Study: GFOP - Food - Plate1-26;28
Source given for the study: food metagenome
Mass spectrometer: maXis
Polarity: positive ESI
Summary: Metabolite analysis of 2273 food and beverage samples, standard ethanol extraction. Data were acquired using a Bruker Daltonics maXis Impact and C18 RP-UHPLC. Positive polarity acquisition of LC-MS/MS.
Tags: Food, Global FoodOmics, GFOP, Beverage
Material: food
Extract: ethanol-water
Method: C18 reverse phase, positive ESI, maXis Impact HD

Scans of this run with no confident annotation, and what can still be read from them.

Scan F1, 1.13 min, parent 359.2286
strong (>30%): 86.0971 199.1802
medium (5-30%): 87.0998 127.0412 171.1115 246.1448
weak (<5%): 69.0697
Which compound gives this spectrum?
[M+H]+ of C16H30N4O5; a weak lead is Ile-Leu-Asn, CCC(C)C(N)C(=O)NC(CC(C)C)C(=O)NC(CC(N)=O)C(=O)O or something close to it. Class: Polypeptides. Estimated probability 0.50.
Fragment ions: 246.1448: C10H20N3O4+; 199.1802: C11H23N2O+; 86.0971: C5H12N+; 69.0697: C5H9+
Possible structures for C16H30N4O5 [M+H]+ (probability): Ile-Leu-Asn, CCC(C)C(N)C(=O)NC(CC(C)C)C(=O)NC(CC(N)=O)C(=O)O, p=0.10; Leu-Leu-Asn, CC(C)CC(N)C(=O)NC(CC(C)C)C(=O)NC(CC(N)=O)C(=O)O, p=0.06; Leu-Ile-Asn, CCC(C)C(NC(=O)C(N)CC(C)C)C(=O)NC(CC(N)=O)C(=O)O, p=0.05; Ile-Ile-Asn, CCC(C)C(N)C(=O)NC(C(=O)NC(CC(N)=O)C(=O)O)C(C)CC, p=0.05; not listed, p=0.74

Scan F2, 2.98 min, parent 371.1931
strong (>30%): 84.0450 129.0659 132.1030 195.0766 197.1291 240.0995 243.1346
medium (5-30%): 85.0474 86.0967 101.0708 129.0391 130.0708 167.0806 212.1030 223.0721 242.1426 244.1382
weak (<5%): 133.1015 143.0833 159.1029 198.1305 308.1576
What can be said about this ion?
C16H27N4O6+; most likely C16H26N4O6 as [M+H]+. No structure assigned. Estimated probability 0.81.
Fragment ions: 243.1346: C11H19N2O4+; 240.0995: C12H16O5+•; 223.0721: C10H11N2O4+; 212.1030: C9H14N3O3+; 197.1291: C10H17N2O2+; 195.0766: C9H11N2O3+; 133.1015: C10H13+; 132.1030: C6H14NO2+; 129.0659: C5H9N2O2+; 101.0708: C4H9N2O+; 86.0967: C5H12N+; 84.0450: C4H6NO+
Possible structures for C16H26N4O6 [M+H]+ (probability): CC(C)CC(NC(=O)C(CCC(N)=O)NC(=O)C1CCC(=O)N1)C(=O)O (in silico), p=0.09; CCC(C)C(NC(=O)C(CCC(N)=O)NC(=O)C1CCC(=O)N1)C(=O)O (in silico), p=0.03; not listed, p=0.88

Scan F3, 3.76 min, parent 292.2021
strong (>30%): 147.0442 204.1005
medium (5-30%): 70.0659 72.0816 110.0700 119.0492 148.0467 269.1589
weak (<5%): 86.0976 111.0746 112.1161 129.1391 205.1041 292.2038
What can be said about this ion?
Ion formula probably C16H26N3O2+. Possibly formed in the source. Estimated probability 0.87.
Fragment ions: 292.2038: C16H26N3O2+ precursor; 147.0442: C9H7O2+; 129.1391: C7H17N2+; 119.0492: C8H7O+; 72.0816: C4H10N+; 70.0659: C4H8N+

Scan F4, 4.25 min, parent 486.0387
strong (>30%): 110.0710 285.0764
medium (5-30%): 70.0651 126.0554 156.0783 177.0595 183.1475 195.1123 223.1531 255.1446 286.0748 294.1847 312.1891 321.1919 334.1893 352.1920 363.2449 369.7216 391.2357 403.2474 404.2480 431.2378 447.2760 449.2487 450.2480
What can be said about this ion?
Fragments with one fitting formula: 126.0554 C6H8NO2+, 110.0710 C5H8N3+, 70.0651 C4H8N+.

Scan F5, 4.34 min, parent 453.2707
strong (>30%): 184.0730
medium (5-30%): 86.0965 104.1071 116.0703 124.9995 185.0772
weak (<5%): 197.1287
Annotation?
Fragments with one fitting formula: 116.0703 C5H10NO2+, 104.1071 C5H14NO+, 86.0965 C5H12N+.

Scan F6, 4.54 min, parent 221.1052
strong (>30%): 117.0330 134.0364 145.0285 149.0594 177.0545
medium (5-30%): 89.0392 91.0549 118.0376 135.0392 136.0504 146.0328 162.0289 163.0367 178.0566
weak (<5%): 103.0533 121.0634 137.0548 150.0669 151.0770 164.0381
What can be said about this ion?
Reads as calcium adduct ion (CaC6H19N3O3+). Estimated probability 0.62.

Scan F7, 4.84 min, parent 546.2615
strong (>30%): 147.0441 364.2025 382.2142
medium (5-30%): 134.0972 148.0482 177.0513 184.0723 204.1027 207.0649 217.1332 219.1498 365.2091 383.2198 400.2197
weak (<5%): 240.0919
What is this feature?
C31H36N3O6+; most likely C31H35N3O6 as [M+H]+. No structure assigned. Estimated probability 0.72.
Fragment ions: 364.2025: C22H26N3O2+; 219.1498: C13H19N2O+; 217.1332: C13H17N2O+; 207.0649: C11H11O4+; 204.1027: C12H14NO2+; 184.0723: C7H10N3O3+; 177.0513: C5H9N2O5+; 147.0441: C9H7O2+; 134.0972: C9H12N+

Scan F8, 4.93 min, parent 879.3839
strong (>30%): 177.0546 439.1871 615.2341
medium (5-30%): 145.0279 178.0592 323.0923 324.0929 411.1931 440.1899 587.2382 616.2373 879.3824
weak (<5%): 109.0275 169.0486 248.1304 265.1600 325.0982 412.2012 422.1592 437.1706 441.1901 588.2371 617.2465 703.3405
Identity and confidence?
C48H55N4O12+; most likely C48H54N4O12 as [M+H]+. No structure assigned. Estimated probability 0.74.
Fragment ions: 879.3824: C48H55N4O12+ precursor; 617.2465: C29H37N4O11+; 615.2341: C34H35N2O9+; 587.2382: C33H35N2O8+; 439.1871: C24H27N2O6+; 411.1931: C23H27N2O5+; 177.0546: C10H9O3+; 145.0279: C9H5O2+

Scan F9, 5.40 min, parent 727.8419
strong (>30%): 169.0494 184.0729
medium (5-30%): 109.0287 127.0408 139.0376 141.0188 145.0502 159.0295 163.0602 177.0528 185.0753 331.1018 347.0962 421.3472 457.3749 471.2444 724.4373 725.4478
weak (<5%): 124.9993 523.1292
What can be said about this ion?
Fragments with one fitting formula: 163.0602 C6H11O5+, 141.0188 C6H5O4+, 109.0287 C6H5O2+.

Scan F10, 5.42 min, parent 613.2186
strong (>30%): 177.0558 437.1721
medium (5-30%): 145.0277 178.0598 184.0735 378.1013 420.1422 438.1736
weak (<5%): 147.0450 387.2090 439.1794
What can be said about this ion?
Ion formula probably C34H33N2O9+.

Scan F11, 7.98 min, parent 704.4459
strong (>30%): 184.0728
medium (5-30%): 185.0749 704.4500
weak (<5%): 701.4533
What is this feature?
C36H67NO10P+; most likely C36H66NO10P as [M+H]+. No structure assigned. Class: Glycerophospholipids. Estimated probability 0.83.
Fragment ions: 704.4500: C36H67NO10P+ precursor; 184.0728: C5H15NO4P+

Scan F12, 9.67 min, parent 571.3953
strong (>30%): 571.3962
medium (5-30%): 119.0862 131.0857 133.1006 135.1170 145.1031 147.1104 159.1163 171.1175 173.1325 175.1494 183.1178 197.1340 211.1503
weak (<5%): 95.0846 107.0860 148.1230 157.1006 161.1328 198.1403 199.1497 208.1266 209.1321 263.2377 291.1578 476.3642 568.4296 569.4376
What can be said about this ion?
Fragments with one fitting formula: 173.1325 C13H17+, 171.1175 C13H15+, 161.1328 C12H17+, 159.1163 C12H15+, 135.1170 C10H15+, 133.1006 C10H13+, 131.0857 C10H11+, 119.0862 C9H11+, 107.0860 C8H11+.

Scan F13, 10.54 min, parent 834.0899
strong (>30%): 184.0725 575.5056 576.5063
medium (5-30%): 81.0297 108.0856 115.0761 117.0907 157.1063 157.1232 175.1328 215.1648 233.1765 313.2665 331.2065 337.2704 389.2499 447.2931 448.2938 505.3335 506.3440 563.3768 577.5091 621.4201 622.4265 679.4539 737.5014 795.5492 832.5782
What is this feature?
Fragments with one fitting formula: 117.0907 C6H13O2+.

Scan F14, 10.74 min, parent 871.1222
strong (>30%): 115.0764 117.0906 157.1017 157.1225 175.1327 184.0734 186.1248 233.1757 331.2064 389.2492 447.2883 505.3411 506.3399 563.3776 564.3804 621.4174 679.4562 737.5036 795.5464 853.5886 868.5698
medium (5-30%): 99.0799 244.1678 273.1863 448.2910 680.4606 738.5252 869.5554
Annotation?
Fragments with one fitting formula: 157.1225 C9H17O2+, 157.1017 C12H13+.

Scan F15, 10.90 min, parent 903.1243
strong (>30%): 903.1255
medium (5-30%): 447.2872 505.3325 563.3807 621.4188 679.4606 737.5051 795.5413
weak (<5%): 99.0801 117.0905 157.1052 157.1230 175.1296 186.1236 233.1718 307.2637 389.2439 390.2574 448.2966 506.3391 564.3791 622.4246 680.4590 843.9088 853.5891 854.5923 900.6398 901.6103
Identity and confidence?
Fragments with one fitting formula: 157.1230 C9H17O2+, 99.0801 C6H11O+.

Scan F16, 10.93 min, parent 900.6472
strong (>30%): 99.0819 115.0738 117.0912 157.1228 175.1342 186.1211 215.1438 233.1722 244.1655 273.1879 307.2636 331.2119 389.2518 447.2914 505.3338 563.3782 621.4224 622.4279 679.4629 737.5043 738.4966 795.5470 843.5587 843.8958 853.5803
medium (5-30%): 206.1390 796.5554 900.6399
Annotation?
Fragments with one fitting formula: 157.1228 C9H17O2+, 117.0912 C6H13O2+.

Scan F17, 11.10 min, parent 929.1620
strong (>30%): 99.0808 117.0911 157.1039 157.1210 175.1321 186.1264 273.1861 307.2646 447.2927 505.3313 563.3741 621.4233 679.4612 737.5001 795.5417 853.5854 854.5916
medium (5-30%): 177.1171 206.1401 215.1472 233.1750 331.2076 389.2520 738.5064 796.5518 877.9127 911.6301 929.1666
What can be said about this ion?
Fragments with one fitting formula: 117.0911 C6H13O2+, 99.0808 C6H11O+.

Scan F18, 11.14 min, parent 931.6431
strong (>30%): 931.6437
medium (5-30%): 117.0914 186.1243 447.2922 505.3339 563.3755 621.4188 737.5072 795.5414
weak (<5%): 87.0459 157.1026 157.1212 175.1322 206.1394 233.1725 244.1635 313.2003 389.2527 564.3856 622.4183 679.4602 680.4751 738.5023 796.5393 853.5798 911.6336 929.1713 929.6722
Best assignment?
Fragments with one fitting formula: 117.0914 C6H13O2+.

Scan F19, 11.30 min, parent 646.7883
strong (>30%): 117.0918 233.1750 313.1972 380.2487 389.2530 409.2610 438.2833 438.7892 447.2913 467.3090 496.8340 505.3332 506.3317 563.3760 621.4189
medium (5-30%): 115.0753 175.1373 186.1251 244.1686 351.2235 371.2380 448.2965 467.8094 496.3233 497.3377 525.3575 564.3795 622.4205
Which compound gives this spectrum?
Fragments with one fitting formula: 115.0753 C6H11O2+.
